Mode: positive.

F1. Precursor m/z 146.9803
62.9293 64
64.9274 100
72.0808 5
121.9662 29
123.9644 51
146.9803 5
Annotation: Reads as inorganic or metal-containing ion. RT 2.7 min.

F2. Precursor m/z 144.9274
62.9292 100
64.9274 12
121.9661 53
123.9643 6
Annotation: Reads as inorganic or metal-containing ion. RT 2.9 min.

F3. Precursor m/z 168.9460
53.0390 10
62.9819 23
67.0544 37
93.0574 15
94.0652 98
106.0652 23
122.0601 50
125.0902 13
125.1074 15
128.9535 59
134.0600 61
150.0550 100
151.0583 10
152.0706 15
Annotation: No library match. No formula scored well. RT 3.0 min.

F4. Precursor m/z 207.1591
55.0546 36 C4H7+
57.0702 100 C4H9+
89.0597 41 C4H9O2+
124.0870 5
Annotation: [M+H]+ of C10H22O4; a weak lead is Triethylene glycol monobutyl ether, CCCCOCCOCCOCCO or something close to it. Class: Organooxygen compounds. RT 3.0 min.
Possible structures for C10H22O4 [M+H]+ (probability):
Triethylene glycol monobutyl ether, CCCCOCCOCCOCCO (0.38)
not listed (0.62)

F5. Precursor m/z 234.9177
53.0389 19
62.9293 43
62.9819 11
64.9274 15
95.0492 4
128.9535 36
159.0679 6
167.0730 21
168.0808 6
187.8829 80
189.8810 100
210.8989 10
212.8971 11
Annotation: Reads as inorganic or metal-containing ion. RT 3.1 min.

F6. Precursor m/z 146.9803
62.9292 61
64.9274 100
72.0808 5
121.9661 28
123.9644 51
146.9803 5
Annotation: Reads as inorganic or metal-containing ion. RT 3.1 min.

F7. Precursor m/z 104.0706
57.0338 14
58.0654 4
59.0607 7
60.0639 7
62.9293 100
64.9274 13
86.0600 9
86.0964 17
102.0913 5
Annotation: Composition C4H10NO2+; not identified further. Some main peaks are unassigned, so the spectrum may be mixed. RT 3.1 min.

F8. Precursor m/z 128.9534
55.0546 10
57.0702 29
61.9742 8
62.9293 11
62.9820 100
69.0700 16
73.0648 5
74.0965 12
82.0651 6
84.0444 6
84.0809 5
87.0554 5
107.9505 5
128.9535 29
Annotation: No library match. No formula scored well. RT 3.1 min.

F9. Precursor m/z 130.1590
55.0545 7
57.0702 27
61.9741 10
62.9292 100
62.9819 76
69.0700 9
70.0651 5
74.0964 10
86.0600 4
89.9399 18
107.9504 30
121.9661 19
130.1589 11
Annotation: Tentative composition C8H20N+. Some main peaks are unassigned, so the spectrum may be mixed. RT 3.1 min.

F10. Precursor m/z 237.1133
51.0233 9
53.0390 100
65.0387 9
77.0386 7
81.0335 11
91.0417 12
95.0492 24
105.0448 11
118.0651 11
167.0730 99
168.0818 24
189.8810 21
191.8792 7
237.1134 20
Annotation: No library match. Ranked ion formulas (unconfirmed): C14H13N4+ 0.82. If right, neutral C14H12N4, [M+H]+. If C14H13N4+: assigned ions: 118.0651 C8H8N+, 105.0448 C6H5N2+, 77.0386 C6H5+, 65.0387 C5H5+, 53.0390 C4H5+, 51.0233 C4H3+. RT 3.2 min.

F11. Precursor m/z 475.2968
53.0389 13 C4H5+
57.0702 88 C4H9+
58.0735 5
91.0542 17 C7H7+
95.0491 17 C6H7O+
105.0699 5 C8H9+
147.1168 9 C11H15+
152.0620 9
153.0699 28 C12H9+
175.0155 16 C6H8O4P+
233.0361 19 C12H10O3P+
251.0466 100 C12H12O4P+
252.0499 13
Annotation: Tentative composition C28H44O4P+. RT 3.3 min.

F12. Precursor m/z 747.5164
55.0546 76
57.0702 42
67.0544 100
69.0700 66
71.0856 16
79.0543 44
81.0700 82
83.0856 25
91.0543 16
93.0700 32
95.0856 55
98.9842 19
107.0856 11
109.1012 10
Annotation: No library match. Ranked ion formulas (unconfirmed): C40H76O10P+ 0.86; C42H71N2O9+ 0.10. If right, neutral C40H75O10P, [M+H]+. If C40H76O10P+: assigned ions: 109.1012 C8H13+, 107.0856 C8H11+, 98.9842 H4O4P+, 95.0856 C7H11+, 93.0700 C7H9+, 91.0543 C7H7+, 83.0856 C6H11+, 81.0700 C6H9+, 79.0543 C6H7+, 71.0856 C5H11+, 69.0700 C5H9+, 67.0544 C5H7+, 57.0702 C4H9+, 55.0546 C4H7+. RT 3.3 min.

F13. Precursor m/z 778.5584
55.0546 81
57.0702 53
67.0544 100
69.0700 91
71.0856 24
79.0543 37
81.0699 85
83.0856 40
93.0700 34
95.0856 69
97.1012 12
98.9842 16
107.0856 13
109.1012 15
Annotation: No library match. No formula scored well. Small ions: 109.1012 C8H13+, 107.0856 C8H11+, 97.1012 C7H13+, 95.0856 C7H11+, 93.0700 C7H9+, 83.0856 C6H11+, 81.0699 C6H9+, 79.0543 C6H7+, 71.0856 C5H11+, 69.0700 C5H9+, 67.0544 C5H7+, 57.0702 C4H9+, 55.0546 C4H7+. RT 3.3 min.

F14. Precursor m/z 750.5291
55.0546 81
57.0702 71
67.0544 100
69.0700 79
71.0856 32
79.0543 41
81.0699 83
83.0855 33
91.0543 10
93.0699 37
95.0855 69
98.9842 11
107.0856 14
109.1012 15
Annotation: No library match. Ranked ion formulas (unconfirmed): C39H77NO10P+ 0.39; C46H72NO7+ 0.19. Small ions: 109.1012 C8H13+, 107.0856 C8H11+, 95.0855 C7H11+, 93.0699 C7H9+, 91.0543 C7H7+, 83.0855 C6H11+, 81.0699 C6H9+, 79.0543 C6H7+, 71.0856 C5H11+, 69.0700 C5H9+, 67.0544 C5H7+, 57.0702 C4H9+, 55.0546 C4H7+. RT 3.3 min.

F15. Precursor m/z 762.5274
55.0546 60 C4H7+
57.0702 35 C4H9+
67.0543 100 C5H7+
69.0700 61 C5H9+
71.0856 16 C5H11+
79.0542 42 C6H7+
81.0699 80 C6H9+
83.0855 25 C6H11+
91.0542 19 C7H7+
93.0699 36 C7H9+
95.0855 58 C7H11+
98.9842 12 H4O4P+
107.0855 13 C8H11+
109.1012 12 C8H13+
Annotation: Tentative composition C40H77NO10P+. RT 3.3 min.

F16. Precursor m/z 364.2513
55.0182 95 C3H3O+
57.0702 21 C4H9+
58.9953 4 C2H3S+
61.0109 9 C2H5S+
71.0855 7 C5H11+
73.0284 27 C3H5O2+
77.0055 5 C2H5OS+
87.0263 5 C4H7S+
89.0055 100 C3H5OS+
105.0005 43 C3H5O2S+
115.0212 5 C5H7OS+
133.0318 5 C5H9O2S+
Annotation: Tentative composition C18H38NO4S+. Another ion of the same compound would help confirm this. RT 3.4 min.

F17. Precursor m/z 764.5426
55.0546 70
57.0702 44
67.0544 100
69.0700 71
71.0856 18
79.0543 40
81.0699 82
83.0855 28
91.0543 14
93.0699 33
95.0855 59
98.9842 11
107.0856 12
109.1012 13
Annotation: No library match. No formula scored well. Small ions: 109.1012 C8H13+, 107.0856 C8H11+, 95.0855 C7H11+, 93.0699 C7H9+, 91.0543 C7H7+, 83.0855 C6H11+, 81.0699 C6H9+, 79.0543 C6H7+, 71.0856 C5H11+, 69.0700 C5H9+, 67.0544 C5H7+, 57.0702 C4H9+, 55.0546 C4H7+. RT 3.4 min.

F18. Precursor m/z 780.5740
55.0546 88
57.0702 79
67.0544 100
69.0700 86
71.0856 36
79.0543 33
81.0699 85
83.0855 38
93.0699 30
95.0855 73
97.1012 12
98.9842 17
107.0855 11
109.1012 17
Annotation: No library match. No formula scored well. Small ions: 109.1012 C8H13+, 107.0855 C8H11+, 97.1012 C7H13+, 95.0855 C7H11+, 93.0699 C7H9+, 83.0855 C6H11+, 81.0699 C6H9+, 79.0543 C6H7+, 71.0856 C5H11+, 69.0700 C5H9+, 67.0544 C5H7+, 57.0702 C4H9+, 55.0546 C4H7+. RT 3.4 min.

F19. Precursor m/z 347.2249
55.0182 87 C3H3O+
57.0702 13 C4H9+
61.0109 10 C2H5S+
73.0284 15 C3H5O2+
87.0264 6 C4H7S+
89.0056 100 C3H5OS+
105.0005 32 C3H5O2S+
Annotation: [M+H]+ of C18H34O4S; a weak lead is 3-(3-dodecoxy-3-oxopropyl)sulfanylpropanoic acid, CCCCCCCCCCCCOC(=O)CCSCCC(=O)O or something close to it. RT 3.4 min.
Possible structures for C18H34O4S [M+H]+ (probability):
3-(3-dodecoxy-3-oxopropyl)sulfanylpropanoic acid, CCCCCCCCCCCCOC(=O)CCSCCC(=O)O (0.60)
not listed (0.40)

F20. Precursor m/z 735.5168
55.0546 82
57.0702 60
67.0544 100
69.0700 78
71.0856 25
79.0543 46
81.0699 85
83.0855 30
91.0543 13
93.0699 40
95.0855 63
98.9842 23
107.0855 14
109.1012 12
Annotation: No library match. Ranked ion formulas (unconfirmed): C39H76O10P+ 0.89. If right, neutral C39H75O10P, [M+H]+. If C39H76O10P+: peaks explained: 109.1012 C8H13+, 107.0855 C8H11+, 98.9842 H4O4P+, 95.0855 C7H11+, 93.0699 C7H9+, 91.0543 C7H7+, 83.0855 C6H11+, 81.0699 C6H9+, 79.0543 C6H7+, 71.0856 C5H11+, 69.0700 C5H9+, 67.0544 C5H7+, 57.0702 C4H9+, 55.0546 C4H7+. RT 3.4 min.

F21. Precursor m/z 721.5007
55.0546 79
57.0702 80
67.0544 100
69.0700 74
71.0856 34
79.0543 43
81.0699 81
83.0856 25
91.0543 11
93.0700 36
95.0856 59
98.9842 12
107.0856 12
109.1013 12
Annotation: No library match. Ranked ion formulas (unconfirmed): C38H74O10P+ 0.87. If right, neutral C38H73O10P, [M+H]+. If C38H74O10P+: assigned ions: 109.1013 C8H13+, 107.0856 C8H11+, 98.9842 H4O4P+, 95.0856 C7H11+, 93.0700 C7H9+, 91.0543 C7H7+, 83.0856 C6H11+, 81.0699 C6H9+, 79.0543 C6H7+, 71.0856 C5H11+, 69.0700 C5H9+, 67.0544 C5H7+, 57.0702 C4H9+, 55.0546 C4H7+. RT 3.4 min.

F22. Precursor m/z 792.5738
57.0702 19 C4H9+
67.0544 99 C5H7+
69.0700 100 C5H9+
79.0543 43 C6H7+
81.0700 82 C6H9+
83.0856 39 C6H11+
91.0543 11 C7H7+
93.0700 37 C7H9+
95.0856 62 C7H11+
97.1012 12 C7H13+
98.9842 11 H4O4P+
107.0856 14 C8H11+
109.1013 13 C8H13+
121.1012 9 C9H13+
Annotation: Tentative composition C42H83NO10P+. RT 3.4 min.

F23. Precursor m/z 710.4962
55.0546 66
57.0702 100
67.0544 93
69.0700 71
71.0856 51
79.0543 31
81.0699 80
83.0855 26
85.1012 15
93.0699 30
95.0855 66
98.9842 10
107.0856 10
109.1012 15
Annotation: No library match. Ranked ion formulas (unconfirmed): C36H73NO10P+ 0.60. If C36H73NO10P+: peaks explained: 109.1012 C8H13+, 107.0856 C8H11+, 98.9842 H4O4P+, 95.0855 C7H11+, 93.0699 C7H9+, 85.1012 C6H13+, 83.0855 C6H11+, 81.0699 C6H9+, 79.0543 C6H7+, 71.0856 C5H11+, 69.0700 C5H9+, 67.0544 C5H7+, 57.0702 C4H9+, 55.0546 C4H7+. RT 3.4 min.

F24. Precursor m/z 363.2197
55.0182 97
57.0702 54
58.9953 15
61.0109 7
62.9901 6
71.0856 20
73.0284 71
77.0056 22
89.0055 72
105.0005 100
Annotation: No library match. Ranked ion formulas (unconfirmed): C18H35O5S+ 0.31. Small ions: 73.0284 C3H5O2+, 71.0856 C5H11+, 57.0702 C4H9+, 55.0182 C3H3O+. RT 3.4 min.

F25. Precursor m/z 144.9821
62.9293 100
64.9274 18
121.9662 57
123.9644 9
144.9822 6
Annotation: Reads as inorganic or metal-containing ion. RT 3.5 min.

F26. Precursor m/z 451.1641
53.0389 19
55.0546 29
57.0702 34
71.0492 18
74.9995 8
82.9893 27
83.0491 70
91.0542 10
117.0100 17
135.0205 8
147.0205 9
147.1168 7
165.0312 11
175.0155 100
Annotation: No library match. Ranked ion formulas (unconfirmed): C19H33O8P2+ 0.23. Small ions: 147.1168 C11H15+, 91.0542 C7H7+, 83.0491 C5H7O+, 71.0492 C4H7O+, 57.0702 C4H9+, 55.0546 C4H7+, 53.0389 C4H5+. RT 3.5 min.

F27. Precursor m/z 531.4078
53.0026 5 C3HO+
55.0182 96 C3H3O+
55.0546 6 C4H7+
57.0702 61 C4H9+
58.9953 25 C2H3S+
61.0109 6 C2H5S+
62.9901 11 CH3OS+
69.0700 6 C5H9+
71.0856 24 C5H11+
73.0284 47 C3H5O2+
77.0056 40 C2H5OS+
85.1012 5 C6H13+
89.0056 40 C3H5OS+
105.0005 100 C3H5O2S+
Annotation: Tentative composition C30H59O5S+. Class: Carboxylic acids and derivatives. RT 3.5 min.

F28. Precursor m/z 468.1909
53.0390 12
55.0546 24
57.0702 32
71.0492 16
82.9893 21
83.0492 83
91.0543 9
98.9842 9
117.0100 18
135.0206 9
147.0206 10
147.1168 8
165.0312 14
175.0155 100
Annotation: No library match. Ranked ion formulas (unconfirmed): C19H36NO8P2+ 0.16. Small ions: 147.1168 C11H15+, 91.0543 C7H7+, 83.0492 C5H7O+, 71.0492 C4H7O+, 57.0702 C4H9+, 55.0546 C4H7+, 53.0390 C4H5+. RT 3.5 min.

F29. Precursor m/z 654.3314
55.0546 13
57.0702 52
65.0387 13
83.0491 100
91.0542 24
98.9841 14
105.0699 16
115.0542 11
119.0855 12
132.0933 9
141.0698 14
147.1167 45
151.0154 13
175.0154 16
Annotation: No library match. No formula scored well. Small ions: 147.1167 C11H15+, 141.0698 C11H9+, 119.0855 C9H11+, 115.0542 C9H7+, 105.0699 C8H9+, 91.0542 C7H7+, 83.0491 C5H7O+, 65.0387 C5H5+, 57.0702 C4H9+, 55.0546 C4H7+. Commonly read as 91.0542 (benzyl or tropylium), though other structures fit. RT 3.5 min.

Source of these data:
Source: Escherichia coli
MS platform: Exactive (Thermo Scientific)
Data set: MetaboLights MTBLS464 - GNPS Untargeted Metabolomics To Ascertain Antibiotic Modes of Action
Keywords: Escherichia coli
